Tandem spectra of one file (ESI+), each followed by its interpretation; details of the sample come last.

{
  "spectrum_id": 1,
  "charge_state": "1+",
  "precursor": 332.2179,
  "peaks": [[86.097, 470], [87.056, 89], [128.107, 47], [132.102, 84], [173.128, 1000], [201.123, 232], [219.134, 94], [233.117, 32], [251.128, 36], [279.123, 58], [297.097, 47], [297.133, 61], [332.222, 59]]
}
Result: [M+H]+ of C15H29N3O5; a weak lead is Ser-Ile-Leu, CCC(C)C(NC(=O)C(N)CO)C(=O)NC(CC(C)C)C(=O)O or something close to it. Likely class: Carboxylic acids and derivatives. Elutes at 4.1 min.
Peak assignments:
  86.097 C5H12N+
  87.056 C3H7N2O+
  128.107 C7H14NO+
  132.102 C6H14NO2+
  173.128 C8H17N2O2+
  201.123 C9H17N2O3+
  219.134 C9H19N2O4+
  332.222 precursor
Chance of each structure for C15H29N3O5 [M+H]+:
  16% Ser-Ile-Ile, CCC(C)C(NC(=O)C(NC(=O)C(N)CO)C(C)CC)C(=O)O
  10% Ser-Ile-Leu, CCC(C)C(NC(=O)C(N)CO)C(=O)NC(CC(C)C)C(=O)O
  4% Ser-Leu-Leu, CC(C)CC(NC(=O)C(CC(C)C)NC(=O)C(N)CO)C(=O)O
  4% Ser-Leu-Ile, CCC(C)C(NC(=O)C(CC(C)C)NC(=O)C(N)CO)C(=O)O
  66% none of these

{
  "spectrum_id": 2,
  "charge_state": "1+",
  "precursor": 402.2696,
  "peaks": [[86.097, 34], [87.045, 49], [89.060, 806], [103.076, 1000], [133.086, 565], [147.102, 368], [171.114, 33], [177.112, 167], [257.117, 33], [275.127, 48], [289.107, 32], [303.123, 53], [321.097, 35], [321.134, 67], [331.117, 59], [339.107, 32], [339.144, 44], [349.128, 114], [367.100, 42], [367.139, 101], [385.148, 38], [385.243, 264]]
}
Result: [M+NH4]+ of C17H36O9; a weak lead is COCCOCCOCCOCCOCCOCCOCCOCCO or something close to it. Elutes at 4.1 min.
Peak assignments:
  87.045 C4H7O2+
  89.060 C4H9O2+
  103.076 C5H11O2+
  147.102 C7H15O3+
  177.112 C8H17O4+
  385.243 C17H37O9+ loss of NH3
Chance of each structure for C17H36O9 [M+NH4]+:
  35% COCCOCCOCCOCCOCCOCCOCCOCCO
  65% none of these

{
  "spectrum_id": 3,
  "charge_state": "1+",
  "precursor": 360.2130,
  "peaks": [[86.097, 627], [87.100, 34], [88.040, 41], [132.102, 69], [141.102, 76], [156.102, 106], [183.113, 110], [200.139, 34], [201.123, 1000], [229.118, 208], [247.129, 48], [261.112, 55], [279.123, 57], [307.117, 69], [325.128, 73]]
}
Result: [M+H]+ of C16H29N3O6; a weak lead is Asp-Leu-Ile, CCC(C)C(NC(=O)C(CC(C)C)NC(=O)C(N)CC(=O)O)C(=O)O or something close to it. Elutes at 4.1 min.
Peak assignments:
  86.097 C5H12N+
  88.040 C3H6NO2+
  132.102 C6H14NO2+
  141.102 C7H13N2O+
  156.102 C8H14NO2+
  183.113 C9H15N2O2+
  201.123 C9H17N2O3+
  229.118 C10H17N2O4+
  247.129 C10H19N2O5+
Chance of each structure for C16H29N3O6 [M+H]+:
  11% Asp-Ile-Ile, CCC(C)C(NC(=O)C(NC(=O)C(N)CC(=O)O)C(C)CC)C(=O)O
  8% Asp-Leu-Ile, CCC(C)C(NC(=O)C(CC(C)C)NC(=O)C(N)CC(=O)O)C(=O)O
  7% Asp-Leu-Leu, CC(C)CC(NC(=O)C(CC(C)C)NC(=O)C(N)CC(=O)O)C(=O)O
  7% Asp-Ile-Leu, CCC(C)C(NC(=O)C(N)CC(=O)O)C(=O)NC(CC(C)C)C(=O)O
  67% none of these

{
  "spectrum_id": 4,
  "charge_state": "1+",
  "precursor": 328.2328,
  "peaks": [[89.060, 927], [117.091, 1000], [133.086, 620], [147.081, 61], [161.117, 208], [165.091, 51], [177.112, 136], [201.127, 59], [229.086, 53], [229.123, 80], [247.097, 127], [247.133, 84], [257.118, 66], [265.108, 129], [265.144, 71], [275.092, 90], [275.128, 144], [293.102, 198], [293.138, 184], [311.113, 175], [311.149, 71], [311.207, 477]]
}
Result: Tentatively CCOCCOCCOCCOCCOCCOCCO (C14H30O7, [M+NH4]+). Likely class: Organooxygen compounds. Elutes at 4.2 min.
Peak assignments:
  89.060 C4H9O2+
  117.091 C6H13O2+
  147.081 C10H11O+
  161.117 C8H17O3+
  165.091 C10H13O2+
  177.112 C8H17O4+
  311.207 C14H31O7+ loss of NH3
Chance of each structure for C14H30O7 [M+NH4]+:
  69% CCOCCOCCOCCOCCOCCOCCO
  31% none of these

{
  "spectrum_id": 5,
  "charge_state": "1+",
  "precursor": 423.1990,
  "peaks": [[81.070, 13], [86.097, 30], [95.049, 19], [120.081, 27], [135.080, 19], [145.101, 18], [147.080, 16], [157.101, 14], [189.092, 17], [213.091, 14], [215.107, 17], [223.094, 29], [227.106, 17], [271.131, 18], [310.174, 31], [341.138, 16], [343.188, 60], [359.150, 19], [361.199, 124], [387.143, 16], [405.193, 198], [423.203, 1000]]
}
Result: Low-mass fragments fit 135.080 C9H11O+, 120.081 C8H10N+, 95.049 C6H7O+, 86.097 C5H12N+, 81.070 C6H9+. Often a marker: 86.097 (leucine or isoleucine immonium); isomers are possible. Elutes at 4.2 min.

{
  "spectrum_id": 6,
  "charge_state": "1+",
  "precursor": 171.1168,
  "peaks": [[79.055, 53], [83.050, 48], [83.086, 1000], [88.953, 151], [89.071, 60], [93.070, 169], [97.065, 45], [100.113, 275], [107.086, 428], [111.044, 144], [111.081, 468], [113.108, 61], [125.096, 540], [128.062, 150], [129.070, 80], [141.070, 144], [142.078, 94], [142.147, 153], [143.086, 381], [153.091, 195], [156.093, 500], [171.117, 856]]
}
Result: Ion formula probably C13H15+. Elutes at 4.3 min.
Peak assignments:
  79.055 C6H7+ loss of C7H8
  83.086 C6H11+ loss of C7H4
  93.070 C7H9+ loss of C6H6
  107.086 C8H11+ loss of C5H4
  128.062 C10H8+•
  129.070 C10H9+ loss of C3H6
  141.070 C11H9+ loss of C2H6
  143.086 C11H11+ loss of C2H4
  156.093 C12H12+•
  171.117 precursor

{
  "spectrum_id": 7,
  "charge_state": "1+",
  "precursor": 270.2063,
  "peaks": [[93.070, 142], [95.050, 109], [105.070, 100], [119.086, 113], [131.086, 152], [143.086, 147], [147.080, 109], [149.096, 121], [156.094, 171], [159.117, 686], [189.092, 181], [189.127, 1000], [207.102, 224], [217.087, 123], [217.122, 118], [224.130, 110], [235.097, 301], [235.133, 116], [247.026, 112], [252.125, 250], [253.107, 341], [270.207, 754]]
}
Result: Ion formula probably C15H28NO3+. Elutes at 4.3 min.
Peak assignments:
  93.070 C7H9+
  95.050 C6H7O+
  105.070 C8H9+
  119.086 C9H11+
  131.086 C10H11+
  143.086 C11H11+
  147.080 C10H11O+
  156.094 C12H12+•
  159.117 C12H15+
  189.127 C13H17O+ loss of C2H11NO2
  270.207 precursor

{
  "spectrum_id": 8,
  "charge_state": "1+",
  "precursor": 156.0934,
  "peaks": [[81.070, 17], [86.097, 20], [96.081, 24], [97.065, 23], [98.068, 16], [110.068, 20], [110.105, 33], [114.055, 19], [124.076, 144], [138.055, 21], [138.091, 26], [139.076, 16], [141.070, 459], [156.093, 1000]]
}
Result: Low-mass fragments fit 141.070 C11H9+. Elutes at 4.3 min.

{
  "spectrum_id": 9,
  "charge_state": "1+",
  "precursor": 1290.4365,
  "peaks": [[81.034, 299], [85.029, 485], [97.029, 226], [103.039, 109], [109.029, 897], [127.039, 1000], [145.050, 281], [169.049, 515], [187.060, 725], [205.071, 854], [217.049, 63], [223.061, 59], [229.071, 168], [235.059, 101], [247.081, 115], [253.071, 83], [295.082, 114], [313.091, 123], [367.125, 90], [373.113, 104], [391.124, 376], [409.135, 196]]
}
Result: Low-mass fragments fit 127.039 C6H7O3+, 109.029 C6H5O2+, 103.039 C4H7O3+, 97.029 C5H5O2+, 85.029 C4H5O2+, 81.034 C5H5O+. Elutes at 4.4 min.

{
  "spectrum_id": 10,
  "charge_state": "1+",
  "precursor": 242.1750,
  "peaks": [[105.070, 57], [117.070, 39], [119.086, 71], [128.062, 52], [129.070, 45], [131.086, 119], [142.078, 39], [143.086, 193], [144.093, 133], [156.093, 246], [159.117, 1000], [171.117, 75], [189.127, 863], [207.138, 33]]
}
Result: Ion C13H24NO3+, likely [M+NH4]+ of C13H20O3; structure open. Elutes at 4.4 min.
Peak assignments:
  105.070 C8H9+
  119.086 C9H11+
  129.070 C10H9+
  131.086 C10H11+
  143.086 C11H11+ loss of C2H13NO3
  144.093 C11H12+•
  156.093 C12H12+•
  159.117 C12H15+ loss of CH9NO3
  171.117 C13H15+ loss of H9NO3
  189.127 C13H17O+ loss of 2 H2O + NH3
Chance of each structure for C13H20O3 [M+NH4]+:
  23% 2-[3,5-bis(2-hydroxyethyl)-4-methylphenyl]ethanol, Cc1c(CCO)cc(CCO)cc1CCO
  77% none of these

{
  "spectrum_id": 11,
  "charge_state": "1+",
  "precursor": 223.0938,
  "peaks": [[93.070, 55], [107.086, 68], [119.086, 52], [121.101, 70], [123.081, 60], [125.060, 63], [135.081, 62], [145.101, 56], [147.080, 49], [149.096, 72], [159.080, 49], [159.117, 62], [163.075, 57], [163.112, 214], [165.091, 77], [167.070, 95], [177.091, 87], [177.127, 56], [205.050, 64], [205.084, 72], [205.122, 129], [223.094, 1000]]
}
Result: Ion C10H16NaO4+, likely [M+Na]+ of C10H16O4; structure open. Elutes at 4.4 min.
Peak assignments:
  93.070 C7H9+
  107.086 C8H11+
  119.086 C9H11+
  123.081 C8H11O+
  125.060 C7H9O2+ loss of C3H7NaO2
  135.081 C9H11O+ loss of CH5NaO3
  147.080 C10H11O+ loss of H5NaO3
  149.096 C10H13O+ loss of H3NaO3
  163.075 C10H11O2+ loss of H5NaO2
  165.091 C10H13O2+ loss of H3NaO2
  167.070 C9H11O3+ loss of CH5NaO
  205.084 C10H14NaO3+ loss of H2O
  223.094 precursor

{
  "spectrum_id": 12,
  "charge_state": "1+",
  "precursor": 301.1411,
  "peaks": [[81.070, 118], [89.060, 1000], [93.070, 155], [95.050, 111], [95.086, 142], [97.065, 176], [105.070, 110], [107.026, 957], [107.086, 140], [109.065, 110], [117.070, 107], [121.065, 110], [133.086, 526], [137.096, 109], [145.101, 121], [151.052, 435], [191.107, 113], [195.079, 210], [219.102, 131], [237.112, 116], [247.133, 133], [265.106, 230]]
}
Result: Ion formula probably C16H22NaO4+. Elutes at 4.4 min.
Peak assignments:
  81.070 C6H9+
  93.070 C7H9+
  95.050 C6H7O+
  95.086 C7H11+
  97.065 C6H9O+
  105.070 C8H9+
  107.086 C8H11+
  109.065 C7H9O+
  117.070 C9H9+
  121.065 C8H9O+
  137.096 C9H13O+
  191.107 C12H15O2+
  195.079 C12H12NaO+
  219.102 C13H15O3+ loss of C3H7NaO
  237.112 C13H17O4+ loss of C3H5Na
  247.133 C15H19O3+ loss of CH3NaO

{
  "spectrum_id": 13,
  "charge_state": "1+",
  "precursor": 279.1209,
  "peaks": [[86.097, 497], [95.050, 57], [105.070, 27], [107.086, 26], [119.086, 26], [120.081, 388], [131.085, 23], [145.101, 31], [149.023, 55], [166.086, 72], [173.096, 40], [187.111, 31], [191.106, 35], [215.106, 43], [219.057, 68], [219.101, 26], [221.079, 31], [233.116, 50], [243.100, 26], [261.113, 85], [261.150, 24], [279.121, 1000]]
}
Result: Precursor loses CH2O2 to 233.116. Low-mass fragments fit 120.081 C8H10N+, 119.086 C9H11+, 107.086 C8H11+, 105.070 C8H9+, 95.050 C6H7O+, 86.097 C5H12N+. Often a marker: 120.081 (phenylalanine immonium), 86.097 (leucine or isoleucine immonium); isomers are possible. Elutes at 4.4 min.

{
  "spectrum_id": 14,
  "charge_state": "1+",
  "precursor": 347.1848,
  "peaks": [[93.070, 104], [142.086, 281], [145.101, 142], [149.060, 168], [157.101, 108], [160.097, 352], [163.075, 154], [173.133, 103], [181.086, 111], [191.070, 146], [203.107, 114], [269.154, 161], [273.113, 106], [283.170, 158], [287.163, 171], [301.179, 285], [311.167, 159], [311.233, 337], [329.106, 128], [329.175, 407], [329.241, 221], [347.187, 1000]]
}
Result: Ion formula probably C20H27O5+. Elutes at 4.5 min.
Peak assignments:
  93.070 C7H9+
  149.060 C9H9O2+
  157.101 C12H13+
  163.075 C10H11O2+
  173.133 C13H17+
  181.086 C10H13O3+
  191.070 C11H11O3+
  203.107 C13H15O2+
  269.154 C18H21O2+ loss of C2H6O3
  273.113 C16H17O4+ loss of C4H10O
  283.170 C19H23O2+ loss of CH2O2 + H2O
  329.175 C20H25O4+ loss of H2O
  347.187 precursor

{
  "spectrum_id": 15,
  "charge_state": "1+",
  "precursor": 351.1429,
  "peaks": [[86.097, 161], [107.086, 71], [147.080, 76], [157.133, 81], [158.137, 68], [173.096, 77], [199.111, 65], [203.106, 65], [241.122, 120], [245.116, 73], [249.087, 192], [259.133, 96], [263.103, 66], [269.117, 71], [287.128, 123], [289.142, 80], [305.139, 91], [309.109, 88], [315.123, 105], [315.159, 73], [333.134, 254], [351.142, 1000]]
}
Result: Precursor loses H2O to 333.134, 2 H2O to 315.123, CH2O2 to 305.139, CH2O2 + H2O to 287.128. Low-mass fragments fit 107.086 C8H11+, 86.097 C5H12N+. Often a marker: 86.097 (leucine or isoleucine immonium); isomers are possible. Elutes at 4.5 min.

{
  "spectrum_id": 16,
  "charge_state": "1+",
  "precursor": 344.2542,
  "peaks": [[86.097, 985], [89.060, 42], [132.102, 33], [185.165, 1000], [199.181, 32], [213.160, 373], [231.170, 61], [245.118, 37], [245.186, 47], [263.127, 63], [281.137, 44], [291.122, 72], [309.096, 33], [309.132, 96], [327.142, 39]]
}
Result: [M+H]+ of C17H33N3O4; a weak lead is Val-Leu-Ile, CCC(C)C(NC(=O)C(CC(C)C)NC(=O)C(N)C(C)C)C(=O)O or something close to it. Likely class: Polypeptides. Elutes at 4.5 min.
Peak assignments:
  86.097 C5H12N+
  185.165 C10H21N2O+
  213.160 C11H21N2O2+
  231.170 C11H23N2O3+
  245.186 C12H25N2O3+ loss of C5H9NO

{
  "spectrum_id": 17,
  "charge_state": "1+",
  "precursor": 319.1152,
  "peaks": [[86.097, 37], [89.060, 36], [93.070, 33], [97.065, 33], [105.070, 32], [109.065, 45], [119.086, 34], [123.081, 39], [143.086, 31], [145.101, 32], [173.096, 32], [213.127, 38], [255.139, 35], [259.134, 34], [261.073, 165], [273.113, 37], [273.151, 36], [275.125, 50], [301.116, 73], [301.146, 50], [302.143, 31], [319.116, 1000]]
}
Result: Precursor loses CO2 to 275.125. Low-mass fragments fit 143.086 C11H11+, 123.081 C8H11O+, 119.086 C9H11+, 109.065 C7H9O+, 105.070 C8H9+, 97.065 C6H9O+, 93.070 C7H9+, 89.060 C4H9O2+, 86.097 C5H12N+. Often a marker: 89.060 (polyethylene glycol unit), 86.097 (leucine or isoleucine immonium); isomers are possible. Elutes at 4.5 min.

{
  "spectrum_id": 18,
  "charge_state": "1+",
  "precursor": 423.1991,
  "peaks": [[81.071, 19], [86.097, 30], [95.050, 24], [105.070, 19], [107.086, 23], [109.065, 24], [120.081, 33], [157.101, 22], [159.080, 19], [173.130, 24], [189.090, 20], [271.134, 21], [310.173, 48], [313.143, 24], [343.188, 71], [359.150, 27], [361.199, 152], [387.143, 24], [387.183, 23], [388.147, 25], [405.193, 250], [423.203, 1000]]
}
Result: Low-mass fragments fit 157.101 C12H13+, 120.081 C8H10N+, 109.065 C7H9O+, 107.086 C8H11+, 105.070 C8H9+, 95.050 C6H7O+, 86.097 C5H12N+. Elutes at 4.6 min.

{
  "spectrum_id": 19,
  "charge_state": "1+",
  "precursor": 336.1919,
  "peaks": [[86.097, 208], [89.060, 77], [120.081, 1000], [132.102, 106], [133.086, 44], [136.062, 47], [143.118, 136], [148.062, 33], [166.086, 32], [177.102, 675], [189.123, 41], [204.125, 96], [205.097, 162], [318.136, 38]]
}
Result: [M+H]+ of C17H25N3O4; a weak lead is Gly-Leu-Phe, CC(C)CC(NC(=O)CN)C(=O)NC(Cc1ccccc1)C(=O)O or something close to it. Elutes at 4.7 min.
Peak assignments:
  86.097 C5H12N+
  120.081 C8H10N+
  132.102 C6H14NO2+
  143.118 C7H15N2O+
  177.102 C10H13N2O+
  205.097 C11H13N2O2+
Chance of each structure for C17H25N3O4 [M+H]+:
  29% Gly-Leu-Phe, CC(C)CC(NC(=O)CN)C(=O)NC(Cc1ccccc1)C(=O)O
  5% Gly-Phe-Leu, CC(C)CC(NC(=O)C(Cc1ccccc1)NC(=O)CN)C(=O)O
  5% Gly-Phe-Ile, CCC(C)C(NC(=O)C(Cc1ccccc1)NC(=O)CN)C(=O)O
  5% Gly-Ile-Phe, CCC(C)C(NC(=O)CN)C(=O)NC(Cc1ccccc1)C(=O)O
  56% none of these

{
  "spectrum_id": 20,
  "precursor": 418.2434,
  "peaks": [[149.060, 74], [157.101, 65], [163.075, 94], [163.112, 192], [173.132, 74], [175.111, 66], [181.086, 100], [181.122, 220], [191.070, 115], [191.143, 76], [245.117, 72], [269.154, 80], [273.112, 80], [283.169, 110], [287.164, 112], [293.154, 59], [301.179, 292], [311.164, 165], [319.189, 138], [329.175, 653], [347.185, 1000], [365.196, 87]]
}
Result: Ion formula probably C20H36NO8+. Elutes at 4.7 min.
Peak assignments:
  149.060 C9H9O2+
  157.101 C12H13+
  163.075 C10H11O2+
  163.112 C11H15O+
  173.132 C13H17+
  175.111 C12H15O+
  181.086 C10H13O3+
  181.122 C11H17O2+
  191.070 C11H11O3+
  191.143 C13H19O+
  269.154 C18H21O2+
  283.169 C19H23O2+
  287.164 C18H23O3+
  329.175 C20H25O4+ loss of H11NO4
  347.185 C20H27O5+ loss of H9NO3
  365.196 C20H29O6+ loss of 2 H2O + NH3

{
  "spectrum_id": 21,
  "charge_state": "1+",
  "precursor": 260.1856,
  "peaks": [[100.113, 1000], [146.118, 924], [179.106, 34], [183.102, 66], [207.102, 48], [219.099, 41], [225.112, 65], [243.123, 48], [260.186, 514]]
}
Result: Ion formula probably C13H26NO4+. Likely class: Carboxylic acids and derivatives. Elutes at 4.7 min.
Peak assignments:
  100.113 C6H14N+
  146.118 C7H16NO2+
  183.102 C10H15O3+ loss of C3H11NO
  260.186 precursor

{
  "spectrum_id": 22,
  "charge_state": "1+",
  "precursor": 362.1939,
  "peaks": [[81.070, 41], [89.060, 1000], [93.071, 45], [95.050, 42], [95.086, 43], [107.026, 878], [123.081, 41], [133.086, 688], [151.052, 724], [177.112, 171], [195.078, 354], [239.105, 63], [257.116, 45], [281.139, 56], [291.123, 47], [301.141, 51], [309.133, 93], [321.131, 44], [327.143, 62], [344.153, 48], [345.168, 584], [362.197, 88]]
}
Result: Tentatively OCCOCCOCCOCCOCCOCCOCCCl (C14H29ClO7, [M+NH4]+). Elutes at 4.8 min.
Peak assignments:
  81.070 C6H9+
  89.060 C4H9O2+
  93.071 C7H9+
  95.050 C6H7O+
  95.086 C7H11+
  107.026 C4H8ClO+
  123.081 C8H11O+
  151.052 C6H12ClO2+
  177.112 C8H17O4+
  195.078 C8H16ClO3+
  257.116 C10H22ClO5+
  301.141 C12H26ClO6+ loss of C2H7NO
  345.168 C14H30ClO7+ loss of NH3
  362.197 precursor
Chance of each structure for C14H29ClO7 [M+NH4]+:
  61% OCCOCCOCCOCCOCCOCCOCCCl
  39% none of these

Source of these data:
Source given for the study: environmental samples
MS platform: Q Exactive
Method: DDA acquisition, positive mode
Material: seawater dissolved organic matter
Data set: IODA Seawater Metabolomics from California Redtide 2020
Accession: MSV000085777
